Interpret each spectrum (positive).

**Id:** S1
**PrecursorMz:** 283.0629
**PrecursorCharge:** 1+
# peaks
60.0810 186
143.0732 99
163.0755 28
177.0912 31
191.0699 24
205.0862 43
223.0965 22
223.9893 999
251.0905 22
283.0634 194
Neutral losses: C3H9N to 223.9893. Low-mass fragments fit 60.0810 C3H10N+. No confident formula. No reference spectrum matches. Observed at 5.4 min.

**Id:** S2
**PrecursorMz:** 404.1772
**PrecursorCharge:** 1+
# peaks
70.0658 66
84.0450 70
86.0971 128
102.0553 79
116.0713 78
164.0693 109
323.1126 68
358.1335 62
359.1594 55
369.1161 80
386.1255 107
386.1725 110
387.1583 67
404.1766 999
Low-mass fragments fit 116.0713 C5H10NO2+, 102.0553 C4H8NO2+, 86.0971 C5H12N+, 84.0450 C4H6NO+, 70.0658 C4H8N+. No confident formula. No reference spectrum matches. Observed at 3.2 min.

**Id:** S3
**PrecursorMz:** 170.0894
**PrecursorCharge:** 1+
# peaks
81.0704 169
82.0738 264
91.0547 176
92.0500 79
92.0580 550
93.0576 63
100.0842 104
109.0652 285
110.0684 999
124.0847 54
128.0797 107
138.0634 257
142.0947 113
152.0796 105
The ion is C9H13O3+. What was isolated is the M+1 isotope of that ion. Observed at 4.9 min.

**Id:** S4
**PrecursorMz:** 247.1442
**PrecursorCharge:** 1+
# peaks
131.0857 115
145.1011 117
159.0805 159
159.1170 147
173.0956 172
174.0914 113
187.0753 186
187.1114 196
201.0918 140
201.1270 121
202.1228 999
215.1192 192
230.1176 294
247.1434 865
Neutral losses: NH3 to 230.1176, CH4O to 215.1192, CH3NO to 202.1228. Ranked ion formulas (unconfirmed): C14H19N2O2+, score 0.94. If right, neutral C14H18N2O2, [M+H]+. Under C14H19N2O2+: fragments: 230.1176 C14H16NO2+, 215.1192 C13H15N2O+, 202.1228 C13H16NO+, 201.0918 C13H13O2+, 187.1114 C13H15O+, 187.0753 C12H11O2+, 174.0914 C11H12NO+, 159.1170 C12H15+, 159.0805 C11H11O+, 145.1011 C11H13+, 131.0857 C10H11+. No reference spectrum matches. Observed at 5.1 min.

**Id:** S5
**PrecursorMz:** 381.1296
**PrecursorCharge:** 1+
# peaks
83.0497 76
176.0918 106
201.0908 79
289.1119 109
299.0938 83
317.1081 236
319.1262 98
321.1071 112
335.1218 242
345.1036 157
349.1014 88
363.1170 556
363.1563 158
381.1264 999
Low-mass fragments fit 83.0497 C5H7O+. No confident formula. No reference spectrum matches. Observed at 2.2 min.

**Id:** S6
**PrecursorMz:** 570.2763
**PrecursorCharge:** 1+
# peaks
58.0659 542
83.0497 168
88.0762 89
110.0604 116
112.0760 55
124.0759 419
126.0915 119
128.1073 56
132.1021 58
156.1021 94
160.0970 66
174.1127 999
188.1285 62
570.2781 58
Best ion formula, uncertain: C24H44NO14+. Estimated probability 0.67. Observed at 3.8 min.
Peak formulas, by exact mass: 570.2781 C24H44NO14+ precursor; 188.1285 C9H18NO3+; 174.1127 C8H16NO3+; 160.0970 C7H14NO3+; 156.1021 C8H14NO2+; 132.1021 C6H14NO2+; 128.1073 C7H14NO+; 126.0915 C7H12NO+; 124.0759 C7H10NO+; 112.0760 C6H10NO+; 110.0604 C6H8NO+; 88.0762 C4H10NO+; 83.0497 C5H7O+; 58.0659 C3H8N+

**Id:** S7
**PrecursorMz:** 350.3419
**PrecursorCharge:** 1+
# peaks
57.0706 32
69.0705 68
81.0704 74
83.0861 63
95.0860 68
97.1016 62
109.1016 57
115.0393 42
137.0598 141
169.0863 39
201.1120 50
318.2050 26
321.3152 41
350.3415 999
Best ion formula, uncertain: C23H44NO+. Estimated probability 0.70. Observed at 7.8 min.
Peak formulas, by exact mass: 350.3415 C23H44NO+ precursor; 321.3152 C22H41O+; 109.1016 C8H13+; 97.1016 C7H13+; 95.0860 C7H11+; 83.0861 C6H11+; 81.0704 C6H9+; 69.0705 C5H9+; 57.0706 C4H9+

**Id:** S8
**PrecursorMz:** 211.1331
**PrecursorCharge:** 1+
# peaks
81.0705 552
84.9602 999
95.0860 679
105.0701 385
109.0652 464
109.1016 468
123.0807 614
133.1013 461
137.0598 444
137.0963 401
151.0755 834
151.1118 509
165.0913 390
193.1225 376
Likely formula C12H18O3 ([M+H]+, ion C12H19O3+). Estimated probability 0.75. Observed at 0.5 min.
Peak formulas, by exact mass: 193.1225 C12H17O2+; 165.0913 C10H13O2+; 151.1118 C10H15O+; 151.0755 C9H11O2+; 137.0963 C9H13O+; 137.0598 C8H9O2+; 133.1013 C10H13+; 123.0807 C8H11O+; 109.1016 C8H13+; 109.0652 C7H9O+; 105.0701 C8H9+; 95.0860 C7H11+; 81.0705 C6H9+

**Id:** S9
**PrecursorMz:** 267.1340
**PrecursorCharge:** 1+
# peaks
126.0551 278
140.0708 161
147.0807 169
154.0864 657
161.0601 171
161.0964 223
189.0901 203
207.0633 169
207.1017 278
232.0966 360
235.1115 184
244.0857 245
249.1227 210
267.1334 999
Likely formula C13H18N2O4 ([M+H]+, ion C13H19N2O4+). Likely class: Carboxylic acids and derivatives. A better scan would help confirm this. Estimated probability 0.92. Observed at 4.1 min.
Peak formulas, by exact mass: 267.1334 C13H19N2O4+ precursor; 232.0966 C13H14NO3+; 207.1017 C12H15O3+; 161.0964 C11H13O+; 161.0601 C10H9O2+; 154.0864 C8H12NO2+; 147.0807 C10H11O+; 140.0708 C7H10NO2+; 126.0551 C6H8NO2+

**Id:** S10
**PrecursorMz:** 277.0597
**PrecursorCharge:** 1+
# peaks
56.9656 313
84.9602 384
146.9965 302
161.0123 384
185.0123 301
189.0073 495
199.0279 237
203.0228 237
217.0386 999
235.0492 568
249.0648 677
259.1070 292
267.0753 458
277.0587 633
Likely calcium adduct ion: CaC9H17O7+. Estimated probability 0.88. Observed at 1.6 min.

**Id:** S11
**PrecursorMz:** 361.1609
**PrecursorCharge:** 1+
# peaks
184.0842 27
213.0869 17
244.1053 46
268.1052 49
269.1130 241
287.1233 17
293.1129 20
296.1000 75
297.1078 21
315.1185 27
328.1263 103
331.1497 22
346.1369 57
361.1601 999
Likely formula C15H24N2O8 ([M+H]+, ion C15H25N2O8+). Observed at 0.7 min.

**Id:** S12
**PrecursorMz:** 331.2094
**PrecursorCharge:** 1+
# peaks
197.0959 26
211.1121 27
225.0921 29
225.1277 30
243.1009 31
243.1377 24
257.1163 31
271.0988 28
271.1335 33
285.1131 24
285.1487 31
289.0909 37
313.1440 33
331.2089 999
The ion is C15H32NaO6+. Another ion of the same compound would help confirm this. Observed at 5.6 min.

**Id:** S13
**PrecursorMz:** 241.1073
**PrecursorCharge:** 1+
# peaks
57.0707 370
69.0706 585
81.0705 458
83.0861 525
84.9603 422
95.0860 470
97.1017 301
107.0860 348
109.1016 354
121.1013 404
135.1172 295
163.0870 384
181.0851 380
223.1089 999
Best ion formula, uncertain: C12H17O5+. Estimated probability 0.65. Observed at 0.3 min.
Peak formulas, by exact mass: 135.1172 C10H15+; 121.1013 C9H13+; 109.1016 C8H13+; 107.0860 C8H11+; 97.1017 C7H13+; 95.0860 C7H11+; 83.0861 C6H11+; 81.0705 C6H9+; 69.0706 C5H9+; 57.0707 C4H9+

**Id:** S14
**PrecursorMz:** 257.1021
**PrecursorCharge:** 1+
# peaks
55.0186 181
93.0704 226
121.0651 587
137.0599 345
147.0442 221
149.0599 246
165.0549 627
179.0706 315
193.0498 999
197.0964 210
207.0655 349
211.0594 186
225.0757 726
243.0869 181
Likely formula C12H16O6 ([M+H]+, ion C12H17O6+). Estimated probability 0.83. Observed at 5.5 min.
Peak formulas, by exact mass: 243.0869 C11H15O6+; 225.0757 C11H13O5+; 207.0655 C11H11O4+; 193.0498 C10H9O4+; 179.0706 C10H11O3+; 165.0549 C9H9O3+; 149.0599 C9H9O2+; 147.0442 C9H7O2+; 137.0599 C8H9O2+; 121.0651 C8H9O+; 93.0704 C7H9+; 55.0186 C3H3O+

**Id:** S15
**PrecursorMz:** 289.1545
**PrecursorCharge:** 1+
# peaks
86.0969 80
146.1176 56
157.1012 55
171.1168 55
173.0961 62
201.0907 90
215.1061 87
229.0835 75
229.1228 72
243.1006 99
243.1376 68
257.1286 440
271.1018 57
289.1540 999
Likely formula C16H20N2O3 ([M+H]+, ion C16H21N2O3+). Estimated probability 0.76. Observed at 4.6 min.
Peak formulas, by exact mass: 289.1540 C16H21N2O3+ precursor; 257.1286 C15H17N2O2+; 229.1228 C15H17O2+; 173.0961 C12H13O+; 171.1168 C13H15+; 157.1012 C12H13+; 146.1176 C7H16NO2+; 86.0969 C5H12N+
Ranked candidates for C16H20N2O3 [M+H]+: COC(=O)c1ccc(C)cc1C1=NC(C)(C(C)C)C(=O)N1, p=0.06; Imazamethabenz methyl (meta), COC(=O)c1cc(C)ccc1C1=NC(C)(C(C)C)C(=O)N1, p=0.04; something else, p=0.90

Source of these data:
Source given for the study: environmental samples
Sample metadata: method: laboratory 7; material: algae extract 5% in marine DOM; extract: PPL solid-phase extraction
Project: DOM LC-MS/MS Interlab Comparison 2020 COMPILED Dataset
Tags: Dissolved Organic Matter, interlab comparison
